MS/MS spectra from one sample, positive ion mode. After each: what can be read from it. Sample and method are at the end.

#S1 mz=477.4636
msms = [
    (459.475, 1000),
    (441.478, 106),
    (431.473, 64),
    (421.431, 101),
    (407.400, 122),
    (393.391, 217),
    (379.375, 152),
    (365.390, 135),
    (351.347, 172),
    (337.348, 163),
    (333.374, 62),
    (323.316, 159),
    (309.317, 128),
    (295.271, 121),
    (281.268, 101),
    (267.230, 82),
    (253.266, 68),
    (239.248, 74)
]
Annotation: The ion is C32H61O2+. A better scan would help confirm this. Much of the strong signal is not assigned to this ion. It comes off at 57.6 min.

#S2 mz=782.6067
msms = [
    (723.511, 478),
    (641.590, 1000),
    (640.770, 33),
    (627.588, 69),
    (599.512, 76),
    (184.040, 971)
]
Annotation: Ion formula probably C45H85NO7P+. A better scan would help confirm this. It comes off at 57.3 min.

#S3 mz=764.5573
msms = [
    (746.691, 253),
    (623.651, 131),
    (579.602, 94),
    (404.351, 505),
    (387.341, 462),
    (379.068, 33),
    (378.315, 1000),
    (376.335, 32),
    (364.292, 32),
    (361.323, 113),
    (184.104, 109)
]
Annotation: Ion formula probably C44H79NO7P+. Likely class: Glycerophospholipids. A better scan would help confirm this. It comes off at 57.5 min.
Assigned peaks: 404.351 = C26H46NO2+; 378.315 = C27H40N+

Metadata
Species: Homo sapiens
MS platform: LTQ Orbitrap Velos
Time: 12 h
Extract: MPLEx chloroform phase (lipids)
Material: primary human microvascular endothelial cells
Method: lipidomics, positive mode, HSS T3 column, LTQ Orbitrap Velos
Treatment: icMERS-CoV infection
Title: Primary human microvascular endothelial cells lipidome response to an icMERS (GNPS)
